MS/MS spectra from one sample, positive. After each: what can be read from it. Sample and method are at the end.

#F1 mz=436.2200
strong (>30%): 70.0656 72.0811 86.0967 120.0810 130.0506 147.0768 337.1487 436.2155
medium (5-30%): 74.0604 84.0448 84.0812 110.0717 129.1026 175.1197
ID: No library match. No formula scored well. By mass alone: 147.0768 C5H11N2O3+, 130.0506 C5H8NO3+, 120.0810 C8H10N+, 110.0717 C5H8N3+, 86.0967 C5H12N+, 84.0812 C5H10N+, 84.0448 C4H6NO+, 74.0604 C3H8NO+, 72.0811 C4H10N+, 70.0656 C4H8N+. Commonly read as 120.0810 (phenylalanine immonium), 110.0717 (histidine immonium), 86.0967 (leucine or isoleucine immonium), though other structures fit. Eluted at 45 s.

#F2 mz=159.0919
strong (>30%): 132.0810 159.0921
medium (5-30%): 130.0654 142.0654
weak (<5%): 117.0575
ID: C10H11N2+; most likely C10H10N2 as [M+H]+. No structure assigned. Confidence 0.81. Eluted at 47 s.
Ranked candidates for C10H10N2 [M+H]+: 1,2,3,4-tetrahydropyrrolo[2,3-b]indole, c1ccc2c3c([nH]c2c1)NCC3 15%; something else 85%
Peak assignments: 159.0921: C10H11N2+ (precursor); 142.0654: C10H8N+; 132.0810: C9H10N+; 130.0654: C9H8N+

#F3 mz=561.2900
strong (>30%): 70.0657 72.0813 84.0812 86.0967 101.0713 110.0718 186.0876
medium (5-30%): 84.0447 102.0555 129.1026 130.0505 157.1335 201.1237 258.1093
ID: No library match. No formula scored well. By mass alone: 130.0505 C5H8NO3+, 110.0718 C5H8N3+, 102.0555 C4H8NO2+, 101.0713 C4H9N2O+, 86.0967 C5H12N+, 84.0812 C5H10N+, 84.0447 C4H6NO+, 72.0813 C4H10N+, 70.0657 C4H8N+. Commonly read as 110.0718 (histidine immonium), 86.0967 (leucine or isoleucine immonium), 84.0812 (lysine or pipecolate immonium), though other structures fit. Eluted at 48 s.

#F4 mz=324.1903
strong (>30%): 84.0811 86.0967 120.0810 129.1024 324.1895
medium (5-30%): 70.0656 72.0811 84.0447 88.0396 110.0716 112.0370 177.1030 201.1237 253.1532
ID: Tentative composition C14H27N3NaO4+. Confidence 0.57. Eluted at 48 s.
Peak assignments: 324.1895: C14H27N3NaO4+ (precursor); 253.1532: C11H22N2NaO3+; 201.1237: C9H17N2O3+; 177.1030: C10H13N2O+; 120.0810: C8H10N+; 112.0370: C3H7NNaO2+; 110.0716: C5H8N3+; 88.0396: C3H6NO2+; 86.0967: C5H12N+; 84.0811: C5H10N+; 84.0447: C4H6NO+; 72.0811: C4H10N+; 70.0656: C4H8N+

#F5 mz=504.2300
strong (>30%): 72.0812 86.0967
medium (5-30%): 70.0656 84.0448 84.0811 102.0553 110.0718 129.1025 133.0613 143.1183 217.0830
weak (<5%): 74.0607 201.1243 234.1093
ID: Tentative composition C20H34N5O10+. Confidence 0.75. Eluted at 48 s.
Peak assignments: 234.1093: C8H16N3O5+; 217.0830: C8H13N2O5+; 201.1243: C9H17N2O3+; 143.1183: C7H15N2O+; 133.0613: C4H9N2O3+; 110.0718: C5H8N3+; 102.0553: C4H8NO2+; 86.0967: C5H12N+; 84.0811: C5H10N+; 84.0448: C4H6NO+; 74.0607: C3H8NO+; 72.0812: C4H10N+; 70.0656: C4H8N+

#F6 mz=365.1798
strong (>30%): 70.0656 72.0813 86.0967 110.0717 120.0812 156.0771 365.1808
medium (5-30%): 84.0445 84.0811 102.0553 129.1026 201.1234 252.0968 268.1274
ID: Tentative composition C15H26N4NaO5+. Another ion of the same compound would help confirm this. Confidence 0.58. Eluted at 49 s.
Peak assignments: 365.1808: C15H26N4NaO5+ (precursor); 268.1274: C10H19N3NaO4+; 252.0968: C9H15N3NaO4+; 201.1234: C9H17N2O3+; 156.0771: C6H10N3O2+; 120.0812: C8H10N+; 110.0717: C5H8N3+; 102.0553: C4H8NO2+; 86.0967: C5H12N+; 84.0811: C5H10N+; 84.0445: C4H6NO+; 72.0813: C4H10N+; 70.0656: C4H8N+

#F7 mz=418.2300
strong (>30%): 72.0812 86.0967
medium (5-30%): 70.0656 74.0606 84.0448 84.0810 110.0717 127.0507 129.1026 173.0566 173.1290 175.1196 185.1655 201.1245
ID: Tentative composition C17H32N5O7+. Another ion of the same compound would help confirm this. Confidence 0.86. Eluted at 49 s.
Peak assignments: 201.1245: C9H17N2O3+; 185.1655: C10H21N2O+; 175.1196: C6H15N4O2+; 173.1290: C8H17N2O2+; 173.0566: C6H9N2O4+; 127.0507: C5H7N2O2+; 110.0717: C5H8N3+; 86.0967: C5H12N+; 84.0810: C5H10N+; 84.0448: C4H6NO+; 74.0606: C3H8NO+; 72.0812: C4H10N+; 70.0656: C4H8N+

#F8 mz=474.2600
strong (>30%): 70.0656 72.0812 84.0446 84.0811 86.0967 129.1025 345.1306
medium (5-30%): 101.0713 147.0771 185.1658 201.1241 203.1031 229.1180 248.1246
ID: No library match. Formula candidates: C25H36N3O6+, score 0.44. By mass alone: 147.0771 C5H11N2O3+, 101.0713 C4H9N2O+, 86.0967 C5H12N+, 84.0811 C5H10N+, 84.0446 C4H6NO+, 72.0812 C4H10N+, 70.0656 C4H8N+. Commonly read as 86.0967 (leucine or isoleucine immonium), 84.0811 (lysine or pipecolate immonium), 84.0446 (glutamate or glutamine fragment), though other structures fit. Eluted at 49 s.

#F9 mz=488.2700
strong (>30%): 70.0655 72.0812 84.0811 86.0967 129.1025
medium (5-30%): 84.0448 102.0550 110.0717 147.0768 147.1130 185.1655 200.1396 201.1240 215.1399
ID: Tentative composition C21H38N5O8+. Confidence 0.68. Eluted at 49 s.
Peak assignments: 215.1399: C10H19N2O3+; 201.1240: C9H17N2O3+; 200.1396: C9H18N3O2+; 185.1655: C10H21N2O+; 147.1130: C6H15N2O2+; 147.0768: C5H11N2O3+; 110.0717: C5H8N3+; 102.0550: C4H8NO2+; 86.0967: C5H12N+; 84.0811: C5H10N+; 84.0448: C4H6NO+; 72.0812: C4H10N+; 70.0655: C4H8N+

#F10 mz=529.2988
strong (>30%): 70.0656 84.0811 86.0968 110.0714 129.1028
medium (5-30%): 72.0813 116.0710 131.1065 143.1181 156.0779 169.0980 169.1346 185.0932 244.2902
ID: Tentative composition C23H41N6O8+. Another ion of the same compound would help confirm this. Confidence 0.62. Eluted at 50 s.
Peak assignments: 185.0932: C8H13N2O3+; 169.1346: C9H17N2O+; 169.0980: C8H13N2O2+; 156.0779: C6H10N3O2+; 143.1181: C7H15N2O+; 116.0710: C5H10NO2+; 110.0714: C5H8N3+; 86.0968: C5H12N+; 84.0811: C5H10N+; 72.0813: C4H10N+; 70.0656: C4H8N+

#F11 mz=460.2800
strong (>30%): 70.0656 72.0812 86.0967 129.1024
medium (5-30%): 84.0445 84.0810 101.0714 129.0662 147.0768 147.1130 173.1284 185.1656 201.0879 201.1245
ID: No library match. Formula candidates: C25H38N3O5+, score 0.13. By mass alone: 147.1130 C6H15N2O2+, 147.0768 C5H11N2O3+, 129.0662 C5H9N2O2+, 101.0714 C4H9N2O+, 86.0967 C5H12N+, 84.0810 C5H10N+, 84.0445 C4H6NO+, 72.0812 C4H10N+, 70.0656 C4H8N+. Commonly read as 86.0967 (leucine or isoleucine immonium), 84.0810 (lysine or pipecolate immonium), 84.0445 (glutamate or glutamine fragment), though other structures fit. Eluted at 50 s.

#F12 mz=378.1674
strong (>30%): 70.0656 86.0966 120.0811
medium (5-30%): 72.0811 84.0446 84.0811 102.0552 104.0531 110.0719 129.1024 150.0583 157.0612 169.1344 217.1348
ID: [M+H]+ of C18H23N3O6; a weak lead is Pro-Phe-Asp, O=C(O)CC(NC(=O)C(Cc1ccccc1)NC(=O)C1CCCN1)C(=O)O or something close to it. Confidence 0.67. Eluted at 50 s.
Ranked candidates for C18H23N3O6 [M+H]+: Pro-Phe-Asp, O=C(O)CC(NC(=O)C(Cc1ccccc1)NC(=O)C1CCCN1)C(=O)O 67%; something else 33%
Peak assignments: 217.1348: C13H17N2O+; 169.1344: C9H17N2O+; 157.0612: C6H9N2O3+; 120.0811: C8H10N+; 110.0719: C5H8N3+; 102.0552: C4H8NO2+; 86.0966: C5H12N+; 84.0811: C5H10N+; 84.0446: C4H6NO+; 72.0811: C4H10N+; 70.0656: C4H8N+

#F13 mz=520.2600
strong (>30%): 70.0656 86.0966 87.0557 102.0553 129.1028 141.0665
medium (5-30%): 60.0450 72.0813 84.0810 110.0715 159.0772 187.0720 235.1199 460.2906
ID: C21H38N5O10+; most likely C21H37N5O10 as [M+H]+. No structure assigned. A better scan would help confirm this. Confidence 0.72. Eluted at 51 s.
Ranked candidates for C21H37N5O10 [M+H]+: CC(C)CC(NC(=O)C(CCC(=O)O)NC(=O)C(NC(=O)CN)C(C)O)C(=O)NC(C(=O)O)C(C)O (in silico) 10%; something else 90%
Peak assignments: 235.1199: C11H15N4O2+; 187.0720: C7H11N2O4+; 159.0772: C6H11N2O3+; 141.0665: C6H9N2O2+; 110.0715: C5H8N3+; 102.0553: C4H8NO2+; 87.0557: C3H7N2O+; 86.0966: C5H12N+; 84.0810: C5H10N+; 72.0813: C4H10N+; 70.0656: C4H8N+; 60.0450: C2H6NO+

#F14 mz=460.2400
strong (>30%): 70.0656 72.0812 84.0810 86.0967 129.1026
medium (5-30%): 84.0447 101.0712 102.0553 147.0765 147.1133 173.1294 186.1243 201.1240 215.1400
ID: C19H34N5O8+; most likely C19H33N5O8 as [M+H]+. No structure assigned. Confidence 0.84. Eluted at 53 s.
Peak assignments: 215.1400: C10H19N2O3+; 201.1240: C9H17N2O3+; 186.1243: C8H16N3O2+; 173.1294: C8H17N2O2+; 147.1133: C6H15N2O2+; 147.0765: C5H11N2O3+; 102.0553: C4H8NO2+; 101.0712: C4H9N2O+; 86.0967: C5H12N+; 84.0810: C5H10N+; 84.0447: C4H6NO+; 72.0812: C4H10N+; 70.0656: C4H8N+

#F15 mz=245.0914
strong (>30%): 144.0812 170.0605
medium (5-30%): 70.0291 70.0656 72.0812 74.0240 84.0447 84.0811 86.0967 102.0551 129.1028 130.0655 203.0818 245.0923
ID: Tentative composition C13H13N2O3+. A better scan would help confirm this. Confidence 0.89. Eluted at 53 s.
Ranked candidates for C13H12N2O3 [M+H]+: 2-[2-(1H-indol-3-yl)-4-oxoazetidin-1-yl]acetic acid, O=C(O)CN1C(=O)CC1c1c[nH]c2ccccc12 10%; O=Cn1c2c(c3ccccc31)CC(C(=O)O)NC2 7%; something else 83%
Peak assignments: 245.0923: C13H13N2O3+ (precursor); 203.0818: C11H11N2O2+; 170.0605: C11H8NO+; 144.0812: C10H10N+; 130.0655: C9H8N+; 102.0551: C4H8NO2+; 84.0447: C4H6NO+; 74.0240: C2H4NO2+; 70.0656: C4H8N+; 70.0291: C3H4NO+

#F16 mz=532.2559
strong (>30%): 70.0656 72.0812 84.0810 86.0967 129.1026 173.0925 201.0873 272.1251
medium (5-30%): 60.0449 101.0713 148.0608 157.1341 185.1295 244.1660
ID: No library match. Formula candidates: C29H34N5O5+, score 0.13. By mass alone: 173.0925 C7H13N2O3+, 157.1341 C8H17N2O+, 148.0608 C5H10NO4+, 101.0713 C4H9N2O+, 86.0967 C5H12N+, 84.0810 C5H10N+, 72.0812 C4H10N+, 70.0656 C4H8N+, 60.0449 C2H6NO+. Commonly read as 86.0967 (leucine or isoleucine immonium), 84.0810 (lysine or pipecolate immonium), 70.0656 (proline immonium), though other structures fit. Eluted at 54 s.

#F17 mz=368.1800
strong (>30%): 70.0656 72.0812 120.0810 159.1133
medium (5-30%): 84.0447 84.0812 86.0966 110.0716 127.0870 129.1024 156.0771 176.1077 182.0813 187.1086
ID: C15H27N3NaO6+; most likely C15H27N3O6 as [M+Na]+. No structure assigned. Another ion of the same compound would help confirm this. Confidence 0.89. Eluted at 54 s.
Peak assignments: 187.1086: C8H15N2O3+; 182.0813: C9H12NO3+; 176.1077: C11H14NO+; 159.1133: C7H15N2O2+; 156.0771: C6H10N3O2+; 127.0870: C6H11N2O+; 120.0810: C8H10N+; 110.0716: C5H8N3+; 86.0966: C5H12N+; 84.0812: C5H10N+; 84.0447: C4H6NO+; 72.0812: C4H10N+; 70.0656: C4H8N+

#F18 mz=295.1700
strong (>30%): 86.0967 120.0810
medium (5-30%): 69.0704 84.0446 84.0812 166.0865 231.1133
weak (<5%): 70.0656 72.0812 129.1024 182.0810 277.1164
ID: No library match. No formula scored well. By mass alone: 120.0810 C8H10N+, 86.0967 C5H12N+, 84.0812 C5H10N+, 84.0446 C4H6NO+, 69.0704 C5H9+. Commonly read as 120.0810 (phenylalanine immonium), 86.0967 (leucine or isoleucine immonium), though other structures fit. Eluted at 54 s.

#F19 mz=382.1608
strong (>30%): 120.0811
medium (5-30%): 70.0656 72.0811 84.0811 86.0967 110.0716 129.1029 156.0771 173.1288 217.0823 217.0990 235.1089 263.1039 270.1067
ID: [M+H]+ of C17H23N3O7; a weak lead is Phe-Asp-Thr, CC(O)C(NC(=O)C(CC(=O)O)NC(=O)C(N)Cc1ccccc1)C(=O)O or something close to it. Confidence 0.52. Eluted at 55 s.
Ranked candidates for C17H23N3O7 [M+H]+: Phe-Asp-Thr, CC(O)C(NC(=O)C(CC(=O)O)NC(=O)C(N)Cc1ccccc1)C(=O)O 41%; Phe-Ser-Glu, NC(Cc1ccccc1)C(=O)NC(CO)C(=O)NC(CCC(=O)O)C(=O)O 5%; Ser-Phe-Glu, NC(CO)C(=O)NC(Cc1ccccc1)C(=O)NC(CCC(=O)O)C(=O)O 3%; something else 51%
Peak assignments: 263.1039: C13H15N2O4+; 235.1089: C12H15N2O3+; 217.0823: C8H13N2O5+; 173.1288: C8H17N2O2+; 156.0771: C6H10N3O2+; 120.0811: C8H10N+; 110.0716: C5H8N3+; 86.0967: C5H12N+; 84.0811: C5H10N+; 72.0811: C4H10N+; 70.0656: C4H8N+

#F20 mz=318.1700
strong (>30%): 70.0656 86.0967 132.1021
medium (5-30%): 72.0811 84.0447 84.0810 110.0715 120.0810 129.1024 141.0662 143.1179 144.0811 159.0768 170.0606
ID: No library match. No formula scored well. By mass alone: 144.0811 C10H10N+, 143.1179 C7H15N2O+, 141.0662 C6H9N2O2+, 132.1021 C6H14NO2+, 120.0810 C8H10N+, 110.0715 C5H8N3+, 86.0967 C5H12N+, 84.0810 C5H10N+, 84.0447 C4H6NO+, 72.0811 C4H10N+, 70.0656 C4H8N+. Commonly read as 120.0810 (phenylalanine immonium), 110.0715 (histidine immonium), 86.0967 (leucine or isoleucine immonium), though other structures fit. Eluted at 55 s.

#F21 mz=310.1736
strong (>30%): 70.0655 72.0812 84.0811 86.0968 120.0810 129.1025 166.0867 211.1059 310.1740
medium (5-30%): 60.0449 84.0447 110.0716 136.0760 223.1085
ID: C13H25N3NaO4+; most likely C13H25N3O4 as [M+Na]+. No structure assigned. Confidence 0.74. Eluted at 55 s.
Peak assignments: 310.1740: C13H25N3NaO4+ (precursor); 223.1085: C11H15N2O3+; 211.1059: C8H16N2NaO3+; 166.0867: C9H12NO2+; 136.0760: C8H10NO+; 120.0810: C8H10N+; 110.0716: C5H8N3+; 86.0968: C5H12N+; 84.0811: C5H10N+; 84.0447: C4H6NO+; 72.0812: C4H10N+; 70.0655: C4H8N+; 60.0449: C2H6NO+

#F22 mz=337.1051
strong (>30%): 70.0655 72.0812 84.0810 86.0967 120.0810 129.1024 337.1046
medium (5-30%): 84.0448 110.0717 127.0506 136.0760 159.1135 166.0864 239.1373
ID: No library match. No formula scored well. By mass alone: 136.0760 C8H10NO+, 127.0506 C5H7N2O2+, 120.0810 C8H10N+, 110.0717 C5H8N3+, 86.0967 C5H12N+, 84.0810 C5H10N+, 84.0448 C4H6NO+, 72.0812 C4H10N+, 70.0655 C4H8N+. Commonly read as 120.0810 (phenylalanine immonium), 110.0717 (histidine immonium), 86.0967 (leucine or isoleucine immonium), though other structures fit. Eluted at 55 s.

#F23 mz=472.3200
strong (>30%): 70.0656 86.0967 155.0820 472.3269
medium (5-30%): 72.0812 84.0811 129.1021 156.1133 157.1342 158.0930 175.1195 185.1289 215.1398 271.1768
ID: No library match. No formula scored well. By mass alone: 158.0930 C6H12N3O2+, 157.1342 C8H17N2O+, 156.1133 C7H14N3O+, 155.0820 C7H11N2O2+, 86.0967 C5H12N+, 84.0811 C5H10N+, 72.0812 C4H10N+, 70.0656 C4H8N+. Commonly read as 86.0967 (leucine or isoleucine immonium), 84.0811 (lysine or pipecolate immonium), 70.0656 (proline immonium), though other structures fit. Eluted at 56 s.

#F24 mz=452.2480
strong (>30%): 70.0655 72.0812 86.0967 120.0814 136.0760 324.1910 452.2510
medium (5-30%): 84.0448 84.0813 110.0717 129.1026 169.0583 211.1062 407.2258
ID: C19H35N5NaO6+; most likely C19H35N5O6 as [M+Na]+. No structure assigned. Confidence 0.74. Eluted at 56 s.
Peak assignments: 452.2510: C19H35N5NaO6+ (precursor); 407.2258: C18H32N4NaO5+; 324.1910: C14H27N3NaO4+; 211.1062: C8H16N2NaO3+; 169.0583: C5H10N2NaO3+; 136.0760: C8H10NO+; 120.0814: C8H10N+; 110.0717: C5H8N3+; 86.0967: C5H12N+; 84.0813: C5H10N+; 84.0448: C4H6NO+; 72.0812: C4H10N+; 70.0655: C4H8N+

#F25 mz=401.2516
strong (>30%): 70.0656 72.0812 86.0967 175.1195 401.2490
medium (5-30%): 84.0448 84.0811 110.0715 116.0709 127.0868 129.1026 155.0819 156.0771 158.0931
ID: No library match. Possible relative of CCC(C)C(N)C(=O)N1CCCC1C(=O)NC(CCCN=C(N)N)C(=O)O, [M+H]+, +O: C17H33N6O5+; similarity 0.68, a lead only. Formula candidates: C17H33N6O5+, score 0.21. By mass alone: 158.0931 C6H12N3O2+, 156.0771 C6H10N3O2+, 155.0819 C7H11N2O2+, 127.0868 C6H11N2O+, 116.0709 C5H10NO2+, 110.0715 C5H8N3+, 86.0967 C5H12N+, 84.0811 C5H10N+, 84.0448 C4H6NO+, 72.0812 C4H10N+, 70.0656 C4H8N+. Commonly read as 110.0715 (histidine immonium), 86.0967 (leucine or isoleucine immonium), 84.0811 (lysine or pipecolate immonium), though other structures fit. Eluted at 57 s.

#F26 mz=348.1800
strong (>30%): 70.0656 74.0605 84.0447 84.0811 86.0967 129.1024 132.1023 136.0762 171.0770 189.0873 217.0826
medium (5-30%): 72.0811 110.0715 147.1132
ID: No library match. No formula scored well. By mass alone: 171.0770 C7H11N2O3+, 147.1132 C6H15N2O2+, 136.0762 C8H10NO+, 132.1023 C6H14NO2+, 110.0715 C5H8N3+, 86.0967 C5H12N+, 84.0811 C5H10N+, 84.0447 C4H6NO+, 74.0605 C3H8NO+, 72.0811 C4H10N+, 70.0656 C4H8N+. Commonly read as 136.0762 (tyrosine immonium), 110.0715 (histidine immonium), 86.0967 (leucine or isoleucine immonium), though other structures fit. Eluted at 58 s.

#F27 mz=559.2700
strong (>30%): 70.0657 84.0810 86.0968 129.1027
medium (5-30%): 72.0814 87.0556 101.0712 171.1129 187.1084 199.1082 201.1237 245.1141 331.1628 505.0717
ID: Tentative composition C23H39N6O10+. Confidence 0.68. Eluted at 58 s.
Peak assignments: 331.1628: C13H23N4O6+; 201.1237: C9H17N2O3+; 199.1082: C9H15N2O3+; 187.1084: C8H15N2O3+; 171.1129: C8H15N2O2+; 101.0712: C4H9N2O+; 87.0556: C3H7N2O+; 86.0968: C5H12N+; 84.0810: C5H10N+; 72.0814: C4H10N+; 70.0657: C4H8N+

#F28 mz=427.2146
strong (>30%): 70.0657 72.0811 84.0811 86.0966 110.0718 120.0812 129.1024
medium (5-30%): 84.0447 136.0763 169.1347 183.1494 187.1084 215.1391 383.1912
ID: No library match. No formula scored well. By mass alone: 136.0763 C8H10NO+, 120.0812 C8H10N+, 110.0718 C5H8N3+, 86.0966 C5H12N+, 84.0811 C5H10N+, 84.0447 C4H6NO+, 72.0811 C4H10N+, 70.0657 C4H8N+. Commonly read as 120.0812 (phenylalanine immonium), 110.0718 (histidine immonium), 86.0966 (leucine or isoleucine immonium), though other structures fit. Eluted at 59 s.

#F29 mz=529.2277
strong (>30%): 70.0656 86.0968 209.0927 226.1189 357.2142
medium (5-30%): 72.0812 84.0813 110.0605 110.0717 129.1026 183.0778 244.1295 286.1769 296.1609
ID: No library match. No formula scored well. By mass alone: 110.0717 C5H8N3+, 110.0605 C6H8NO+, 86.0968 C5H12N+, 84.0813 C5H10N+, 72.0812 C4H10N+, 70.0656 C4H8N+. Commonly read as 110.0717 (histidine immonium), 86.0968 (leucine or isoleucine immonium), 84.0813 (lysine or pipecolate immonium), though other structures fit. Eluted at 59 s.

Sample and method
Organism: Mus musculus
Acquired on: Q Exactive
Method: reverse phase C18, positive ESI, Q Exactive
Extract: methanol-water (1:1)
Material: jejunum
Dataset: ABX 3D Mouse Plates 1-16
MassIVE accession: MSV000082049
